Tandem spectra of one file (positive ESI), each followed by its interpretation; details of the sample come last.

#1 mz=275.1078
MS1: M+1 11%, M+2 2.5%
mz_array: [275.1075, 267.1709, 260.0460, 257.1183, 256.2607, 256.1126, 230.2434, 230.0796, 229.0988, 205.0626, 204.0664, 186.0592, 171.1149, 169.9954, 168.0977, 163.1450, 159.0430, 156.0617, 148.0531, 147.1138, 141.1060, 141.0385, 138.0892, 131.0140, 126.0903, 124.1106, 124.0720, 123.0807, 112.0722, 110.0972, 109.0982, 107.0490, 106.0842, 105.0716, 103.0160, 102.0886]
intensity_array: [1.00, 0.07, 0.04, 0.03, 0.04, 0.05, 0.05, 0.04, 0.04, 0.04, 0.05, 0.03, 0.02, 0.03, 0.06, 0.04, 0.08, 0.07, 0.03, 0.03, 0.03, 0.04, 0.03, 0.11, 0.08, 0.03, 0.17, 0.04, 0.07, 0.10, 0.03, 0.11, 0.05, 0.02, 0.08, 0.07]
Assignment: Fragments with one fitting formula: 171.1149 C13H15+. Retention time: 3.8 min. Energy setting: 20.

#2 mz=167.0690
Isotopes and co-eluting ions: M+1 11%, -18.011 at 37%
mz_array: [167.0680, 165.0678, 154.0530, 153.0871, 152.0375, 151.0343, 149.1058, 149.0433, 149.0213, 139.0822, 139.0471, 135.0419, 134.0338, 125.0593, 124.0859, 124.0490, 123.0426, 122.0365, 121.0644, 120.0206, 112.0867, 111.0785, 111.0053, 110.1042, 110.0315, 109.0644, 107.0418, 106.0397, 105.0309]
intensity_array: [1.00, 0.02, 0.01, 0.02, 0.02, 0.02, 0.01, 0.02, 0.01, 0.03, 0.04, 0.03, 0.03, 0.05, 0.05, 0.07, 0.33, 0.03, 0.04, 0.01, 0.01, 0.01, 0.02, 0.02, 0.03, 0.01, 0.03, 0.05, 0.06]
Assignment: The ion is C9H11O3+. A better scan would help confirm this. Confidence 0.97. Retention time: 3.7 min. Energy setting: 10.9.
Peaks: m/z 167.0680 C9H11O3+ precursor | m/z 135.0419 C8H7O2+ (CH4O lost) | m/z 125.0593 C7H9O2+ (C2H2O lost) | m/z 123.0426 C7H7O2+ (C2H4O lost) | m/z 121.0644 C8H9O+ (CH2O2 lost) | m/z 106.0397 C7H6O+•
Possible structures for C9H10O3 [M+H]+ (probability): 4-ethenyl-2-methoxybenzene-1,3-diol, C=Cc1ccc(O)c(OC)c1O, p=6% | Homovanillin, COc1cc(CC=O)ccc1O, p=5% | 4-ethenyl-6-methoxybenzene-1,3-diol, C=Cc1cc(OC)c(O)cc1O, p=5% | not listed, p=84%

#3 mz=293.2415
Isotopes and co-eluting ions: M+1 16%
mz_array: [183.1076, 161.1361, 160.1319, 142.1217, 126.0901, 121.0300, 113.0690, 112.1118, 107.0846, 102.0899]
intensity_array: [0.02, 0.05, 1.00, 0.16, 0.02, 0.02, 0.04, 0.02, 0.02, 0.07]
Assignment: [M+H]+ of C14H32N2O4; best candidate, uncertain: Edetol, CC(O)CN(CCN(CC(C)O)CC(C)O)CC(C)O. Likely class: Organonitrogen compounds. Confidence 0.52. Retention time: 3.7 min. Energy setting: 21.
Peaks: m/z 160.1319 C8H18NO2+ | m/z 142.1217 C8H16NO+ | m/z 113.0690 C5H9N2O+ | m/z 102.0899 C5H12NO+
Possible structures for C14H32N2O4 [M+H]+ (probability): Edetol, CC(O)CN(CCN(CC(C)O)CC(C)O)CC(C)O, p=52% | not listed, p=48%

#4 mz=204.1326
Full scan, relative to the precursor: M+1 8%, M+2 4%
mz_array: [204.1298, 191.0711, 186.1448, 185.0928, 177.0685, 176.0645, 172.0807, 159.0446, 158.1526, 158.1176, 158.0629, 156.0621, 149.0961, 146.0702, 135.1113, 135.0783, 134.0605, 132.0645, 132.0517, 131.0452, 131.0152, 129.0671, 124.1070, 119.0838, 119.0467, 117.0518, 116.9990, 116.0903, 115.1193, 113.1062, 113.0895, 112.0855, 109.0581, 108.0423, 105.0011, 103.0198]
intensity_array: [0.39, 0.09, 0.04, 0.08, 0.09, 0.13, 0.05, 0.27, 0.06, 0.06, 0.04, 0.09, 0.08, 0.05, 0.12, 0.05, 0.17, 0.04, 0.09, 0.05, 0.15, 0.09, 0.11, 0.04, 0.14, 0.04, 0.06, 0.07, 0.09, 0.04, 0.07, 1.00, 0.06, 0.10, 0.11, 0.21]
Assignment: Fragments with one fitting formula: 135.1113 C5H15N2O2+, 112.0855 C5H10N3+. Retention time: 4.0 min. Energy setting: 14.

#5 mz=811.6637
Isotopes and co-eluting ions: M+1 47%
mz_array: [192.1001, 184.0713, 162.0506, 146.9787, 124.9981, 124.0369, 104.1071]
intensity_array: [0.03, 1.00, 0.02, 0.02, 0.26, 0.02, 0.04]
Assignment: Likely the lipid SM 42:3;O2 (C47H91N2O6P, [M+H]+). Confidence 0.74. Retention time: 3.7 min. Energy setting: 62.
Peaks: m/z 184.0713 C5H15NO4P+ | m/z 124.9981 C2H6O4P+

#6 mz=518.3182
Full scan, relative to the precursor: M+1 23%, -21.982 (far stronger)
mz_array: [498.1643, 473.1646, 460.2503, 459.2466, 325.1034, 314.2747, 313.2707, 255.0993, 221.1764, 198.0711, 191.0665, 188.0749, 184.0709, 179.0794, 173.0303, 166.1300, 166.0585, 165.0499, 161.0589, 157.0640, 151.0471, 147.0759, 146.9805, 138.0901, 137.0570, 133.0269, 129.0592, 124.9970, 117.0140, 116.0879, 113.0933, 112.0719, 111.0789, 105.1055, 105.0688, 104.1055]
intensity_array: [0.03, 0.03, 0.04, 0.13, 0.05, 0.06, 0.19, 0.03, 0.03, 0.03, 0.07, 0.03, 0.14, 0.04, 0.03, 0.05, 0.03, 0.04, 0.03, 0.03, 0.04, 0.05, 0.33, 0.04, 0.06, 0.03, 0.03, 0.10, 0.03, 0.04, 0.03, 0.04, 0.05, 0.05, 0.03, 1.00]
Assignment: Likely the lipid LPC 16:0 (C24H50NO7P, [M+Na]+). Confidence 0.90. Retention time: 3.6 min. Energy setting: 39.
Peaks: m/z 313.2707 C19H37O3+ | m/z 146.9805 C2H5NaO4P+ | m/z 111.0789 C7H11O+ | m/z 104.1055 C5H14NO+

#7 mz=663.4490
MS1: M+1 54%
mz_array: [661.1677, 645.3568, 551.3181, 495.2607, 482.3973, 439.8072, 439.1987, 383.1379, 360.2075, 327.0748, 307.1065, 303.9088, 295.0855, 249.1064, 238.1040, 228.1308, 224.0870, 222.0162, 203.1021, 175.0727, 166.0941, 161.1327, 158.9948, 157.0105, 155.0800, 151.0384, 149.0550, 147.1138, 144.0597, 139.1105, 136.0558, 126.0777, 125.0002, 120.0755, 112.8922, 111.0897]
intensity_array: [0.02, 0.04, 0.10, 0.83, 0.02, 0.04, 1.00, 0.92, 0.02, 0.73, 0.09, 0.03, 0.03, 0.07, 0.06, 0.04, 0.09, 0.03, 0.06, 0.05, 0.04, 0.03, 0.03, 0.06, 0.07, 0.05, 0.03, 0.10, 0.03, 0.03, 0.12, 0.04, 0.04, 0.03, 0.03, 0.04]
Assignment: Likely Tris(2,4-di-tert-butylphenyl)phosphate, CC(C)(C)c1ccc(OP(=O)(Oc2ccc(C(C)(C)C)cc2C(C)(C)C)Oc2ccc(C(C)(C)C)cc2C(C)(C)C)c(C(C)(C)C)c1 or a close isomer (C42H63O4P, [M+H]+). Likely class: Organic phosphoric acids and derivatives. Confidence 0.78. Retention time: 4.0 min. Energy setting: 51.
Peaks: m/z 495.2607 C30H40O4P+ | m/z 439.1987 C26H32O4P+ | m/z 383.1379 C22H24O4P+ | m/z 327.0748 C18H16O4P+ | m/z 307.1065 C16H20O4P+
Possible structures for C42H63O4P [M+H]+ (probability): Tris(2,4-di-tert-butylphenyl)phosphate, CC(C)(C)c1ccc(OP(=O)(Oc2ccc(C(C)(C)C)cc2C(C)(C)C)Oc2ccc(C(C)(C)C)cc2C(C)(C)C)c(C(C)(C)C)c1, p=41% | tris(3,5-ditert-butylphenyl) phosphate, CC(C)(C)c1cc(OP(=O)(Oc2cc(C(C)(C)C)cc(C(C)(C)C)c2)Oc2cc(C(C)(C)C)cc(C(C)(C)C)c2)cc(C(C)(C)C)c1, p=3% | not listed, p=56%

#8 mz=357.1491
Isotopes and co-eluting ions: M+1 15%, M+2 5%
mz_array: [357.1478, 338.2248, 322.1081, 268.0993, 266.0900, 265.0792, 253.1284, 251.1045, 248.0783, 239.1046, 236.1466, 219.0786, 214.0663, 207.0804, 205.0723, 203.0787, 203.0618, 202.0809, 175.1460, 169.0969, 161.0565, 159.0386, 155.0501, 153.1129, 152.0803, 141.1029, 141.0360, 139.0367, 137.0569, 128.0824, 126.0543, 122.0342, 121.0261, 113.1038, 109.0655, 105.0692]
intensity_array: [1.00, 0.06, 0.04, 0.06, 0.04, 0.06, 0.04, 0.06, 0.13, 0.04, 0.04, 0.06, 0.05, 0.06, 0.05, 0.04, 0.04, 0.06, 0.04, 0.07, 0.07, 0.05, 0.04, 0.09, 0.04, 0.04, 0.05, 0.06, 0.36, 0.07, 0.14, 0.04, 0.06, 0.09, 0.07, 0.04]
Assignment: Fragments with one fitting formula: 152.0803 C7H10N3O+, 105.0692 C8H9+. Retention time: 3.9 min. Energy setting: 26.

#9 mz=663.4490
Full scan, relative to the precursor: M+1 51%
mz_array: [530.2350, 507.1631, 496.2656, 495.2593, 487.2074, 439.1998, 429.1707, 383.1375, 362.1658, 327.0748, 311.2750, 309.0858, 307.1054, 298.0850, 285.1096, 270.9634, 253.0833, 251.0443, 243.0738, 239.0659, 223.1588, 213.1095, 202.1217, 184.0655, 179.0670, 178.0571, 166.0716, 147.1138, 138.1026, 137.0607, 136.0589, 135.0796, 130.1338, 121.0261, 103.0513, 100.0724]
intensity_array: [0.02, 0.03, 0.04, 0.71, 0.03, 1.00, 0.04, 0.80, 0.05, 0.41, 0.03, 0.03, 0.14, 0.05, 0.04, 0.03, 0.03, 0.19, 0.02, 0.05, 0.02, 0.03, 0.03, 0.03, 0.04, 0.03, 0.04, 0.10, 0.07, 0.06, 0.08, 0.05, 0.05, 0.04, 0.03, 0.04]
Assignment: Likely Tris(2,4-di-tert-butylphenyl)phosphate, CC(C)(C)c1ccc(OP(=O)(Oc2ccc(C(C)(C)C)cc2C(C)(C)C)Oc2ccc(C(C)(C)C)cc2C(C)(C)C)c(C(C)(C)C)c1 or a close isomer (C42H63O4P, [M+H]+). Likely class: Organic phosphoric acids and derivatives. Confidence 0.77. Retention time: 3.8 min. Energy setting: 51.
Peaks: m/z 439.1998 C26H32O4P+ | m/z 383.1375 C22H24O4P+ | m/z 327.0748 C18H16O4P+ | m/z 307.1054 C16H20O4P+ | m/z 251.0443 C12H12O4P+ | m/z 135.0796 C9H11O+
Possible structures for C42H63O4P [M+H]+ (probability): Tris(2,4-di-tert-butylphenyl)phosphate, CC(C)(C)c1ccc(OP(=O)(Oc2ccc(C(C)(C)C)cc2C(C)(C)C)Oc2ccc(C(C)(C)C)cc2C(C)(C)C)c(C(C)(C)C)c1, p=40% | tris(3,5-ditert-butylphenyl) phosphate, CC(C)(C)c1cc(OP(=O)(Oc2cc(C(C)(C)C)cc(C(C)(C)C)c2)Oc2cc(C(C)(C)C)cc(C(C)(C)C)c2)cc(C(C)(C)C)c1, p=3% | not listed, p=57%

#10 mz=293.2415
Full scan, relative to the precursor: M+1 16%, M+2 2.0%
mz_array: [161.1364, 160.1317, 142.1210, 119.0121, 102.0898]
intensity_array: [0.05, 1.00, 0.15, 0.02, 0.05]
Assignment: [M+H]+ of C14H32N2O4; best candidate, uncertain: Edetol, CC(O)CN(CCN(CC(C)O)CC(C)O)CC(C)O. Likely class: Organonitrogen compounds. Confidence 0.52. Retention time: 3.9 min. Energy setting: 21.
Peaks: m/z 160.1317 C8H18NO2+ | m/z 142.1210 C8H16NO+ | m/z 102.0898 C5H12NO+
Possible structures for C14H32N2O4 [M+H]+ (probability): Edetol, CC(O)CN(CCN(CC(C)O)CC(C)O)CC(C)O, p=52% | not listed, p=48%

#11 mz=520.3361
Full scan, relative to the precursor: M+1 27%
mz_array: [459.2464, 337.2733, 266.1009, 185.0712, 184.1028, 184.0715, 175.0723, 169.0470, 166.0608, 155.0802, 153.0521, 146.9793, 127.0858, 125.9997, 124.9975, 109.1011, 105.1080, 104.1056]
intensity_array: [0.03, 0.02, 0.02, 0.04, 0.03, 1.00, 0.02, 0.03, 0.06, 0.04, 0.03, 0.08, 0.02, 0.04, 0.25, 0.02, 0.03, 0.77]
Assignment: C26H51NO7P+; most likely C26H50NO7P as [M+H]+. No structure assigned. Likely class: Glycerophospholipids. Confidence 0.94. Retention time: 4.0 min. Energy setting: 39.
Peaks: m/z 184.0715 C5H15NO4P+ | m/z 166.0608 C5H13NO3P+ | m/z 104.1056 C5H14NO+

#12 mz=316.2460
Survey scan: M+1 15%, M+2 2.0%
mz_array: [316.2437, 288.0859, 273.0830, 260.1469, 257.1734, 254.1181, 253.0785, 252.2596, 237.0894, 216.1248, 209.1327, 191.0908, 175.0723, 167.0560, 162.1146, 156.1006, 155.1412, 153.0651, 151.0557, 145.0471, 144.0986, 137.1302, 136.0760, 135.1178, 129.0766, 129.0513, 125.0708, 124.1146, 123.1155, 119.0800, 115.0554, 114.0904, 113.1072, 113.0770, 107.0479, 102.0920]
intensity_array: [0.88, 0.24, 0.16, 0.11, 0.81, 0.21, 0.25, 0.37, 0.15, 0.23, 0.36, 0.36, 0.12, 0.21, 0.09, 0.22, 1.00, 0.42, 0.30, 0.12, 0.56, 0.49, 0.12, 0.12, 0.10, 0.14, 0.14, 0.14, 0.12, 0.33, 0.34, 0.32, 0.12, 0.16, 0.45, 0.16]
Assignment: Tentative composition C17H34NO4+. Retention time: 3.9 min. Energy setting: 23.

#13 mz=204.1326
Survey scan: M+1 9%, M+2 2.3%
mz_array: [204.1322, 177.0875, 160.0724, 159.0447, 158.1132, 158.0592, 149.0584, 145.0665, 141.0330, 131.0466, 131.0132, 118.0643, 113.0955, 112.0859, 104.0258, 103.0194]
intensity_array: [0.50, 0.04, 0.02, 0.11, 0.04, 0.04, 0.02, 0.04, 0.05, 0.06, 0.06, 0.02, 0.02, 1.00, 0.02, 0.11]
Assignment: Fragments with one fitting formula: 112.0859 C5H10N3+. Ranked ion formulas (unconfirmed): C8H18N3O3+, score 0.09. Retention time: 3.6 min. Energy setting: 14.

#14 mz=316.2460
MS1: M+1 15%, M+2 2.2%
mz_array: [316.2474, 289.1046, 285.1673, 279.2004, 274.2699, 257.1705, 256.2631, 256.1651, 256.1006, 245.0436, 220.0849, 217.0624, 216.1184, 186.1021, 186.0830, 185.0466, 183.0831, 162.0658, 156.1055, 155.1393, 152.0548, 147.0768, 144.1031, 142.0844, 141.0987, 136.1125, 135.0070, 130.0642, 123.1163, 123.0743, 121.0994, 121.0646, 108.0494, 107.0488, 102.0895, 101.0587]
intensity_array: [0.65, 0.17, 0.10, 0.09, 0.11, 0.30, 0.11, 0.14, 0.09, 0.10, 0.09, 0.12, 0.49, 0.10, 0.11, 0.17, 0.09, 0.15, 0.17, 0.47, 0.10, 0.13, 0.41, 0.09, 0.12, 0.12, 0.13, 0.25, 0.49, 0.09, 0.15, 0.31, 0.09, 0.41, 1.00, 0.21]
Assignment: Fragments with one fitting formula: 142.0844 C7H12NO2+, 101.0587 C5H9O2+. Retention time: 3.7 min. Energy setting: 23.

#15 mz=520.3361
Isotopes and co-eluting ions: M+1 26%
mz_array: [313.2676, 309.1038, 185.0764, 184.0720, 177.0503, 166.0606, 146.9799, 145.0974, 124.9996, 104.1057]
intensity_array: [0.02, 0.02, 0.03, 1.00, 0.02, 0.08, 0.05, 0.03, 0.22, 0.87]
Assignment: Likely the lipid LPC 18:2 (C26H50NO7P, [M+H]+). Another ion of the same compound would help confirm this. Confidence 0.74. Retention time: 3.6 min. Energy setting: 39.
Peaks: m/z 184.0720 C5H15NO4P+ | m/z 166.0606 C5H13NO3P+ | m/z 124.9996 C2H6O4P+ | m/z 104.1057 C5H14NO+

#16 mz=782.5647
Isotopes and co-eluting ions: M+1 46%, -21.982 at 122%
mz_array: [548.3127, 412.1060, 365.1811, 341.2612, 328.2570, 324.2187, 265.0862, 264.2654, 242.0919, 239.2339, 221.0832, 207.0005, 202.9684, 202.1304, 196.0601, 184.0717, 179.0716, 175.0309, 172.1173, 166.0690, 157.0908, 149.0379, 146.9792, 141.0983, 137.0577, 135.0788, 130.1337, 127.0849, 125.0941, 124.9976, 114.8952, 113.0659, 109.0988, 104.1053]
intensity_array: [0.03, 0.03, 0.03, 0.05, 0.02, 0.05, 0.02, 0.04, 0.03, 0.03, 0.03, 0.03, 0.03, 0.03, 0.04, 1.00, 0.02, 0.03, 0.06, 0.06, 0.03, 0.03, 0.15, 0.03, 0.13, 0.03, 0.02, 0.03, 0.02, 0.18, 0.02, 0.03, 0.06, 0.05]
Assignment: Likely the lipid PC 36:4 (C44H80NO8P, [M+H]+). Confidence 0.89. Retention time: 3.7 min. Energy setting: 60.
Peaks: m/z 184.0717 C5H15NO4P+ | m/z 166.0690 C5H12NO5+ | m/z 137.0577 C8H9O2+ | m/z 104.1053 C5H14NO+

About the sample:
Source: Homo sapiens
MS platform: Agilent 6550 QTOF
Run details: method: HILIC positive mode; clinical group: unexplained infertility; material: follicular fluid; sample source: Follicular fluid; fertility status: UI
Study: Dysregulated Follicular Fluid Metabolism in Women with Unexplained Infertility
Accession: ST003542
